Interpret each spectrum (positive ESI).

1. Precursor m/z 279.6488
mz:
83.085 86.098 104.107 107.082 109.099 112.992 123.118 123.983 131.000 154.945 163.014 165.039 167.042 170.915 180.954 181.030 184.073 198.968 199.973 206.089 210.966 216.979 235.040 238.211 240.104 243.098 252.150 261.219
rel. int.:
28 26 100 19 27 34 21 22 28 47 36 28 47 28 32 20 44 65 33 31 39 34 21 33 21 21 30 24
Unassigned. It comes off at 418 s.

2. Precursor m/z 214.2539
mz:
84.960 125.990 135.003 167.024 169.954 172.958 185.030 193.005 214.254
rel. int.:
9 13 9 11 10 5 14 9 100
Tentative composition C14H32N+. It comes off at 381 s.

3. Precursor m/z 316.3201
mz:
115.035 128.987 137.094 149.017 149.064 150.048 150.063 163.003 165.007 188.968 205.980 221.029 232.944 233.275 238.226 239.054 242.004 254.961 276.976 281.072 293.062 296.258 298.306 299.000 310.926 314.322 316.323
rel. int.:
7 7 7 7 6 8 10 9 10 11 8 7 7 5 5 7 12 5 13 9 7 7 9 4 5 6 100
Tentative composition C19H42NO2+. A better scan would help confirm this. It comes off at 387 s.

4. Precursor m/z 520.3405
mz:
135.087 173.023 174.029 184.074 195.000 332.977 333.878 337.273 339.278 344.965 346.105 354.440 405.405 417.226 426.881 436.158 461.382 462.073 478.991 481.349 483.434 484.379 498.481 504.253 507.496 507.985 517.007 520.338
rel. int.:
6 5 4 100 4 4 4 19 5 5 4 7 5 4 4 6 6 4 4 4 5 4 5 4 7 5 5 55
Assigned ions: 337.273 C21H37O3+, 184.074 C5H15NO4P+. A weak lead: LPC 18:2, C26H50NO7P, [M+H]+. (p = 0.58). It comes off at 410 s.

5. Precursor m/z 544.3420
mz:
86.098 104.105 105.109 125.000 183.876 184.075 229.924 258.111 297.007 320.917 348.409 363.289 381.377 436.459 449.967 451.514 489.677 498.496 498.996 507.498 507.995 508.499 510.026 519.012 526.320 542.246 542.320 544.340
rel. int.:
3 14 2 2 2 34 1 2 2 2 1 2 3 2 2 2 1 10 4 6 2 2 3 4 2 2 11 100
Probably LPC 20:4, C28H50NO7P, as [M+H]+. It comes off at 420 s.

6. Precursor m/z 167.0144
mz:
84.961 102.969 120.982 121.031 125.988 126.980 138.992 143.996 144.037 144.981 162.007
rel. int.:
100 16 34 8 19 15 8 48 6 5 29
Likely inorganic or metal-containing ion. (p = 0.80). It comes off at 406 s.

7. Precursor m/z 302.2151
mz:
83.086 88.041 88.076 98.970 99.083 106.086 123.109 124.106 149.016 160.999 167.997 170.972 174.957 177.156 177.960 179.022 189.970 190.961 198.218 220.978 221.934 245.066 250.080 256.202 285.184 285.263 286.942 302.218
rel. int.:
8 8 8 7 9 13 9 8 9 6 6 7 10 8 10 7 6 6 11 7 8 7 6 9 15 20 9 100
Tentative composition C16H32NO2S+. A better scan would help confirm this. It comes off at 402 s.

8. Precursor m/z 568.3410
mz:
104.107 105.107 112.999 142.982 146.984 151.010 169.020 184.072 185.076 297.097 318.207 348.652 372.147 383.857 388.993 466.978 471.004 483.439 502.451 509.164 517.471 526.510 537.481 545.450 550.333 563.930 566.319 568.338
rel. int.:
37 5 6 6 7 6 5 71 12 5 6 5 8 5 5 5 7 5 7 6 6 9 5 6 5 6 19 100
Assigned ions: 550.333 C30H49NO6P+, 318.207 C19H28NO3+, 146.984 C4H4O4P+, 112.999 CH6O4P+, 104.107 C5H14NO+. Composition C30H51NO7P+; not identified further. It comes off at 420 s.

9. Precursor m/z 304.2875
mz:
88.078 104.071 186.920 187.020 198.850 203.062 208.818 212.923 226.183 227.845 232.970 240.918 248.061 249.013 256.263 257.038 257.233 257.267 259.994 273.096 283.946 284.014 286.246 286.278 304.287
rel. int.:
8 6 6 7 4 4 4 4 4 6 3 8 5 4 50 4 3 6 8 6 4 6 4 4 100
Tentative composition C17H38NO3+. A better scan would help confirm this. It comes off at 354 s.

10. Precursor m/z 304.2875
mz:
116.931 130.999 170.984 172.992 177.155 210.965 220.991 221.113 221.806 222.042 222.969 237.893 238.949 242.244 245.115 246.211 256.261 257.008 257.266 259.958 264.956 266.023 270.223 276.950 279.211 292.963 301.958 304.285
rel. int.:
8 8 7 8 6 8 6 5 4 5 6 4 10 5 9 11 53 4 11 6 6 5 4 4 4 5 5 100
Tentative composition C17H38NO3+. A better scan would help confirm this. It comes off at 352 s.

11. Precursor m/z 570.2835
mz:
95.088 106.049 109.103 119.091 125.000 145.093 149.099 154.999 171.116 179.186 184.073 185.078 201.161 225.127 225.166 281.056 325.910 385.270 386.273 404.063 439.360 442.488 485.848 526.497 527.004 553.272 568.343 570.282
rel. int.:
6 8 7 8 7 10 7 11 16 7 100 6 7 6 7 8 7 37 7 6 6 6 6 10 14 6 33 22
Tentative composition C28H45NO9P+. Class: Glycerophospholipids. (p = 0.74). It comes off at 411 s.

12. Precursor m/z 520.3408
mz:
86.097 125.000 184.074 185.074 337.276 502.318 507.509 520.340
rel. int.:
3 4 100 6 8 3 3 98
Fragments: 337.276 C21H37O3+, 184.074 C5H15NO4P+. Probably LPC 18:2, C26H50NO7P, as [M+H]+. (p = 0.81). It comes off at 408 s.

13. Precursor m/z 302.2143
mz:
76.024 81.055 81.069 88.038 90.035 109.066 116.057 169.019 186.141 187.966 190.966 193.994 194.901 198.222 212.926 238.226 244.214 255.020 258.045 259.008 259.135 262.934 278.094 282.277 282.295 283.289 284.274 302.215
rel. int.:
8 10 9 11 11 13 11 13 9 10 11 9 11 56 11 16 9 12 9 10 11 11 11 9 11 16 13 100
Tentative composition C16H32NO2S+. A better scan would help confirm this. It comes off at 399 s.

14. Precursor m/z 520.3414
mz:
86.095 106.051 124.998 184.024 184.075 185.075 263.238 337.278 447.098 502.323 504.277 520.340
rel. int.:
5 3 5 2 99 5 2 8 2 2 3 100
Probably LPC 18:2, C26H50NO7P, as [M+H]+. (p = 0.80). It comes off at 409 s.

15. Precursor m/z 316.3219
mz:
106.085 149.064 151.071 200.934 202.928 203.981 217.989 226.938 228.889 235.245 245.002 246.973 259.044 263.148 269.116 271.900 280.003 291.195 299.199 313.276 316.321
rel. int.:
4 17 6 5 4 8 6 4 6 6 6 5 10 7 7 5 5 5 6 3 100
Tentative composition C19H42NO2+. A better scan would help confirm this. It comes off at 385 s.

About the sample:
Organism or sample type: Mus musculus
Mass spectrometer: maXis
Sample metadata: material: small intestine
Data set: CalTech murine model autism study 2nd set
Keywords: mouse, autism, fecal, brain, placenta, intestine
